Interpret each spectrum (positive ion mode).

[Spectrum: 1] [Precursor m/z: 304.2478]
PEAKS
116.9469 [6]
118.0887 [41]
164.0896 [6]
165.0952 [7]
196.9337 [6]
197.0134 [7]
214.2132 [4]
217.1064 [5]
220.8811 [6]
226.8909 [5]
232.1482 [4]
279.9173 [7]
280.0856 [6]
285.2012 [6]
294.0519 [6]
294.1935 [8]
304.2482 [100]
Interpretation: Tentative composition C16H34NO4+. A better scan would help confirm this. It comes off at 4.1 min.

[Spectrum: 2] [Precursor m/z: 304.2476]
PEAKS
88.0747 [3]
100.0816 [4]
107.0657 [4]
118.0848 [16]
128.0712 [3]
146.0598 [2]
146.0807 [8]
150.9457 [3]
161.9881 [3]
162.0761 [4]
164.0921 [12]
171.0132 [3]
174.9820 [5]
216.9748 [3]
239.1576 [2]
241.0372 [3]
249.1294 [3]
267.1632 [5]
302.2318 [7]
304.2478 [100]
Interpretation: Tentative composition C16H34NO4+. A better scan would help confirm this. It comes off at 4.2 min.

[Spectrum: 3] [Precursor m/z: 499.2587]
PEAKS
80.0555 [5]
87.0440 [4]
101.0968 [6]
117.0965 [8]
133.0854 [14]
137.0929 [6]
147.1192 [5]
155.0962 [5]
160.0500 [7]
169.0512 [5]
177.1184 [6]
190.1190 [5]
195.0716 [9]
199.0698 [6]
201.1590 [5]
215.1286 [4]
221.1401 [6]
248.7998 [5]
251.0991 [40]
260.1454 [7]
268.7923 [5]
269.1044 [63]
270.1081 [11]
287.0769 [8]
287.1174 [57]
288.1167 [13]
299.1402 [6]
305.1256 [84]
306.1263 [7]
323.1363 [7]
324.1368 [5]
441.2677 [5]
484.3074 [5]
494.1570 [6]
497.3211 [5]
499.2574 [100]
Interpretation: Fragments with one fitting formula: 101.0968 C6H13O+, 87.0440 C4H7O2+. It comes off at 4.3 min.

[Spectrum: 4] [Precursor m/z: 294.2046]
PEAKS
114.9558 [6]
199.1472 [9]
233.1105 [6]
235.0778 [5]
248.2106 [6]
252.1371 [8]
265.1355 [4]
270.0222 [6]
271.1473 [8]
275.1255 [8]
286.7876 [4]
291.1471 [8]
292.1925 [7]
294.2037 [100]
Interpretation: The ion is C15H29NNaO3+. This ion alone may not settle the call. It comes off at 4.3 min.

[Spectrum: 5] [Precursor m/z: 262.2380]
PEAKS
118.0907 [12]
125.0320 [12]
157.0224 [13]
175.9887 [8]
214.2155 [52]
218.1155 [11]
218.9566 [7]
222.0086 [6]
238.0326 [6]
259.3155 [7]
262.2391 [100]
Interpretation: Tentative composition C14H32NO3+. It comes off at 4.3 min.

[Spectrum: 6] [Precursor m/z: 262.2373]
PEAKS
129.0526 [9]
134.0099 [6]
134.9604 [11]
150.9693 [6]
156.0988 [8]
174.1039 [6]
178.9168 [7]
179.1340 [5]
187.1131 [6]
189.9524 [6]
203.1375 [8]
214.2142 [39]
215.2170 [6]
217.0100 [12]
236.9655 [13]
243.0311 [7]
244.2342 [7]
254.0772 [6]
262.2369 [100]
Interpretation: Tentative composition C14H32NO3+. A better scan would help confirm this. It comes off at 4.4 min.

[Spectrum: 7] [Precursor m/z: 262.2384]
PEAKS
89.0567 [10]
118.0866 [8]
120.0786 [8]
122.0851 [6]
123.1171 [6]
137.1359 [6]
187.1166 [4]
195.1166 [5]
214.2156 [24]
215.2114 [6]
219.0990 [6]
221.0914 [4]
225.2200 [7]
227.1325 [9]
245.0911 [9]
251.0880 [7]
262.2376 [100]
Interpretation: Tentative composition C14H32NO3+. A better scan would help confirm this. It comes off at 4.4 min.

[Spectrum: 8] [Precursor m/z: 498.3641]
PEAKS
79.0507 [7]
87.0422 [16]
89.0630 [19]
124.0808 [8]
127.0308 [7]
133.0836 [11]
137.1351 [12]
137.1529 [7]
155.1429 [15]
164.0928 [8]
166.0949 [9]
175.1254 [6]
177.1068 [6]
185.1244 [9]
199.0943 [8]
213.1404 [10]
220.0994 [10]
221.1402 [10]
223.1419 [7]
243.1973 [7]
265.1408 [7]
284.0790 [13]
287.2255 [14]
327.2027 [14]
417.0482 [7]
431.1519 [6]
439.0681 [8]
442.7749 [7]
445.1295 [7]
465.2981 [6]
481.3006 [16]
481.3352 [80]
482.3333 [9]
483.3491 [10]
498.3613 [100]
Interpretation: Losses from the precursor: NH3 to 481.3352. Fragments with one fitting formula: 155.1429 C10H19O+. It comes off at 4.4 min.

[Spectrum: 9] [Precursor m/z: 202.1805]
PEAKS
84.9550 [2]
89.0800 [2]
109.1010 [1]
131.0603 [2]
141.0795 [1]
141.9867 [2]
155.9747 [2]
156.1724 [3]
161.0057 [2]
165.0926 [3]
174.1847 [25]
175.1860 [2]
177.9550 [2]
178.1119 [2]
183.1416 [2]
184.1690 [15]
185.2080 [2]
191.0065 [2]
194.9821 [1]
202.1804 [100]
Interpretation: Likely formula C11H23NO2 ([M+H]+, ion C11H24NO2+). A better scan would help confirm this. (p = 0.82). It comes off at 4.4 min.
Peak formulas, by exact mass: m/z 202.1804 C11H24NO2+ (precursor); m/z 184.1690 C11H22NO+ (H2O lost); m/z 174.1847 C10H24NO+ (CO lost); m/z 109.1010 C8H13+ (C3H11NO2 lost)

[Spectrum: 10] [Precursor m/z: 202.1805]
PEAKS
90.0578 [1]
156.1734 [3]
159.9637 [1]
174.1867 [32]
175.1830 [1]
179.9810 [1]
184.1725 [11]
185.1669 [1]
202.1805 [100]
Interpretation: The ion is C11H24NO2+. A better scan would help confirm this. It comes off at 4.5 min.

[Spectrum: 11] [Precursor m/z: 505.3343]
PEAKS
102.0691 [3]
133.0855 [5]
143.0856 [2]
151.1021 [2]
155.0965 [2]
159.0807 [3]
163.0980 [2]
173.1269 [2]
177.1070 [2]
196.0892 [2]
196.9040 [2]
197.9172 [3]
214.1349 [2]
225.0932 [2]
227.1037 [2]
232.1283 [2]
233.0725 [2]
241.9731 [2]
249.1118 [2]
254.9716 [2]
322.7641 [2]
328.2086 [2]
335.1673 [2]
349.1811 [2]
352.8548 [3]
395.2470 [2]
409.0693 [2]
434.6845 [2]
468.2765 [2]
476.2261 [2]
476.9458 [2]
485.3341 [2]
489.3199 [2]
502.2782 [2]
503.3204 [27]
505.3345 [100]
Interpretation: The ion is C24H50NaO9+. This ion alone may not settle the call. It comes off at 4.5 min.

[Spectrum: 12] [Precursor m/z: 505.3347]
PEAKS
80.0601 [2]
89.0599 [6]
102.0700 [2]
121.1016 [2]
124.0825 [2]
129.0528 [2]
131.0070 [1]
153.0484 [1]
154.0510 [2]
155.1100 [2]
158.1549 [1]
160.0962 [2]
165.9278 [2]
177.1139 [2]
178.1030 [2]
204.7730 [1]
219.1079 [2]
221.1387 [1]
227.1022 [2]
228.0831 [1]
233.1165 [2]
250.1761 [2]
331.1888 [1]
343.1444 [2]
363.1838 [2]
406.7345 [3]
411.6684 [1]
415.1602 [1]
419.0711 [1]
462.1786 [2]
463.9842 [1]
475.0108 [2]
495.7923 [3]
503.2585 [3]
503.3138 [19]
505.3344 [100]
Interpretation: Fragments with one fitting formula: 121.1016 C9H13+, 89.0599 C4H9O2+. It comes off at 4.5 min.

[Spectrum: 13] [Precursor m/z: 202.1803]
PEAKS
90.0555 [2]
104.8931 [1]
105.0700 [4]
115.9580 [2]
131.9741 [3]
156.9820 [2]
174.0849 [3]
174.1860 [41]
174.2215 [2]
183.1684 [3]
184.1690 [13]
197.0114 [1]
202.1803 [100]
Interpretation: The ion is C11H24NO2+. A better scan would help confirm this. It comes off at 4.5 min.

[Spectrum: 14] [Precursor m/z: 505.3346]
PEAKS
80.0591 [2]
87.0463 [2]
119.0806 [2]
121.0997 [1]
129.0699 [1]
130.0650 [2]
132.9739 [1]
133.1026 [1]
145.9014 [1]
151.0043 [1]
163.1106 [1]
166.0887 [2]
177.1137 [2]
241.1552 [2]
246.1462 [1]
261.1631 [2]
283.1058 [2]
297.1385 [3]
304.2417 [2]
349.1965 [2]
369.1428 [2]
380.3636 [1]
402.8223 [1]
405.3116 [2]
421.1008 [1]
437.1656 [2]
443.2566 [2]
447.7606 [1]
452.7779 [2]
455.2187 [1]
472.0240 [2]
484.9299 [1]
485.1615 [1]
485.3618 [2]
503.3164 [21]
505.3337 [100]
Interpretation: Fragments with one fitting formula: 130.0650 C9H8N+, 129.0699 C10H9+, 119.0806 C4H11N2O2+. It comes off at 4.5 min.

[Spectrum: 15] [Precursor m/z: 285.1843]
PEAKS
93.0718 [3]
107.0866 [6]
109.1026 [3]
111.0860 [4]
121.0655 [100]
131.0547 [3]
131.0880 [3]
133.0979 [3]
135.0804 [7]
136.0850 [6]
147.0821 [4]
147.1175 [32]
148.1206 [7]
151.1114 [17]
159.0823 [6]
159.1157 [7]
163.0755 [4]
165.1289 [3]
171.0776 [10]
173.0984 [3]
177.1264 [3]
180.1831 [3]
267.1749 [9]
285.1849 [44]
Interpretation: Likely Androsta-1,4-Dien-3,17-Dione, CC12C=CC(=O)C=C1CCC1C2CCC2(C)C(=O)CCC12 (C19H24O2, [M+H]+). (p = 0.73). It comes off at 4.5 min.
Ranked candidates for C19H24O2 [M+H]+: Androsta-1,4-Dien-3,17-Dione, CC12C=CC(=O)C=C1CCC1C2CCC2(C)C(=O)CCC12, p=73%; CC12CCC3C(CCC4=CC(=O)C=CC43C)C1CC(=O)C2, p=10%; not listed, p=17%
Peak formulas, by exact mass: m/z 285.1849 C19H25O2+ (precursor); m/z 267.1749 C19H23O+ (H2O lost); m/z 163.0755 C10H11O2+ (C9H14 lost); m/z 159.1157 C12H15+ (C7H10O2 lost); m/z 151.1114 C10H15O+ (C9H10O lost); m/z 147.1175 C11H15+ (C8H10O2 lost); m/z 135.0804 C9H11O+ (C10H14O lost); m/z 121.0655 C8H9O+ (C11H16O lost)

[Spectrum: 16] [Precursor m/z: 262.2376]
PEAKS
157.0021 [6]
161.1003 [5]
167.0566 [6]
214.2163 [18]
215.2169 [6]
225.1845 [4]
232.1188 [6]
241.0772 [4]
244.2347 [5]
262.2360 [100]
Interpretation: Tentative composition C14H32NO3+. It comes off at 4.5 min.

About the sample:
Source: Homo sapiens
MS platform: maXis impact HD
Study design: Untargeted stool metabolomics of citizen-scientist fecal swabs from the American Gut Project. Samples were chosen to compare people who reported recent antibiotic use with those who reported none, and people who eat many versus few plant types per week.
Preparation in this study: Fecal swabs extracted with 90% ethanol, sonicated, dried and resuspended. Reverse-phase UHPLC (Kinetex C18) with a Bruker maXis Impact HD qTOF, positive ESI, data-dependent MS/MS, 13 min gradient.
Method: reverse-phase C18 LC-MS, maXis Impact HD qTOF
Material: stool (fecal swab)
Extract: 90% ethanol-water
Title: American Gut Phase 1 - Metabolomics
Accession: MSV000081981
